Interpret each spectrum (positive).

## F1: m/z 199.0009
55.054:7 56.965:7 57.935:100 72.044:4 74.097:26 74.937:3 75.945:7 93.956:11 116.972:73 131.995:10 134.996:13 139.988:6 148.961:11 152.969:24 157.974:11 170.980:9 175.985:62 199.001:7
Reads as inorganic or metal-containing ion. Eluted at 474 s.

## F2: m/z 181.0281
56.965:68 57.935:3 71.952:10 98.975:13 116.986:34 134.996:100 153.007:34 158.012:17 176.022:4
Likely calcium adduct ion: CaC6H9N2O2+. Eluted at 474 s.

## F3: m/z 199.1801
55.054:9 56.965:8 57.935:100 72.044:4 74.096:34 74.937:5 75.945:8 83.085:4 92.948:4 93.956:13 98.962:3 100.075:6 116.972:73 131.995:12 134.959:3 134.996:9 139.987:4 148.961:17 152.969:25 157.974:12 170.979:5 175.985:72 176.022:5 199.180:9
Ion formula probably C11H23N2O+. The call may need more than this one scan. Much of the strong signal is not assigned to this ion. Eluted at 477 s.

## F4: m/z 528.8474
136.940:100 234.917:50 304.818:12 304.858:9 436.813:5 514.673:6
Reads as inorganic or metal-containing ion. Eluted at 499 s.

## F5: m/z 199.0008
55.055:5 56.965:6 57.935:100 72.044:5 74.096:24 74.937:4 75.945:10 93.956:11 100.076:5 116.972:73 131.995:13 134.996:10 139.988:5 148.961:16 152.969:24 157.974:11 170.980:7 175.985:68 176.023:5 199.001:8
Reads as inorganic or metal-containing ion. Eluted at 465 s.

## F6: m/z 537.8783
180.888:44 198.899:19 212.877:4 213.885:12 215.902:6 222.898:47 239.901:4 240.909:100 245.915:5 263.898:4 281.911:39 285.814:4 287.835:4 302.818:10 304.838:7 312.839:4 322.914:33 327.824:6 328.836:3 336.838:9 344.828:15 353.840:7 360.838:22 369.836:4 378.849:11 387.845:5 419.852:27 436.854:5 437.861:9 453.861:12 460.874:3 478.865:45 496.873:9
Reads as inorganic or metal-containing ion. Eluted at 474 s.

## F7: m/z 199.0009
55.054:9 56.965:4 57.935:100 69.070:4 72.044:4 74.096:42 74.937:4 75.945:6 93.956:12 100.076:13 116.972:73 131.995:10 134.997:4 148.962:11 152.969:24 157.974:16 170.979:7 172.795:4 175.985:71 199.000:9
Reads as inorganic or metal-containing ion. Eluted at 500 s.

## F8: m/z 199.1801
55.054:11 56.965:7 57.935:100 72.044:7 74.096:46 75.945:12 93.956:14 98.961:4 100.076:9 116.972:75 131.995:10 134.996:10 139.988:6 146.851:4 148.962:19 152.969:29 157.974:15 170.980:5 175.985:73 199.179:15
Ion formula probably C11H23N2O+. The call may need more than this one scan. Much of the strong signal is not assigned to this ion. Eluted at 487 s.

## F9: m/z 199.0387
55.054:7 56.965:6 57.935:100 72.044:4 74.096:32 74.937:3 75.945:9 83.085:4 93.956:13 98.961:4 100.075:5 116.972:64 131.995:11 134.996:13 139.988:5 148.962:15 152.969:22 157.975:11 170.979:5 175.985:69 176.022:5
Reads as inorganic or metal-containing ion. Eluted at 481 s.

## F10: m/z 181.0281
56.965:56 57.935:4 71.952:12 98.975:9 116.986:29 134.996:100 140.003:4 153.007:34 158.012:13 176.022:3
Likely calcium adduct ion: CaC6H9N2O2+. Eluted at 465 s.

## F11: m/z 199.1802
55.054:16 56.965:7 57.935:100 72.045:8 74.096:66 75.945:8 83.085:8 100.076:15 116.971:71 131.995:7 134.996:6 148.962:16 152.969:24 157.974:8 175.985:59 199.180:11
Ion formula probably C11H23N2O+. The call may need more than this one scan. Much of the strong signal is not assigned to this ion. Eluted at 496 s.

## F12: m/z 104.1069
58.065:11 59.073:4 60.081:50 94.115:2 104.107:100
Tentatively Choline, C[N+](C)(C)CCO or a related isomer (C5H14NO, [M]+). Class: Organonitrogen compounds. Eluted at 475 s.
Possible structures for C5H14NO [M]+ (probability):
- Choline, C[N+](C)(C)CCO 47%
- not listed 53%
Peak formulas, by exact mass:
- 104.107 C5H14NO+ precursor
- 60.081 C3H10N+
- 58.065 C3H8N+

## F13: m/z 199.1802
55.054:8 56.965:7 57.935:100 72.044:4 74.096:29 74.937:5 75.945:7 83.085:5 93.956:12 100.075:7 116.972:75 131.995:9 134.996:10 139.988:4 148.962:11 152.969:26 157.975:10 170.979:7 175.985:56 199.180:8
Ion formula probably C11H23N2O+. The call may need more than this one scan. Much of the strong signal is not assigned to this ion. Eluted at 469 s.

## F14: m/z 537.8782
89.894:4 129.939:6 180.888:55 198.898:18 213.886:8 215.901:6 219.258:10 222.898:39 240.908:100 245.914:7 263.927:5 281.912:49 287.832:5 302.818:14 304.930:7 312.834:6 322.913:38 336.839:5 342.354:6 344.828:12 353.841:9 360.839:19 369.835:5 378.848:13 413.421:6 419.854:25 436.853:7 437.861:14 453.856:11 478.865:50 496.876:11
Reads as inorganic or metal-containing ion. Eluted at 465 s.

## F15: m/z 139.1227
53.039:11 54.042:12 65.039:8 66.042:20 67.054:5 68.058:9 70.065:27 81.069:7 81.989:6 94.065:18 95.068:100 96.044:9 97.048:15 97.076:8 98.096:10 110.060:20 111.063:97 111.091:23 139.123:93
Composition C8H15N2+; not identified further. This scan alone may not settle the call. Eluted at 467 s.

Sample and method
Acquired on: Q Exactive
Run type: pooled QC
Method: positive mode, MS2
Dataset: "BeerOmics" Cold Spring Harbor metabolomics course
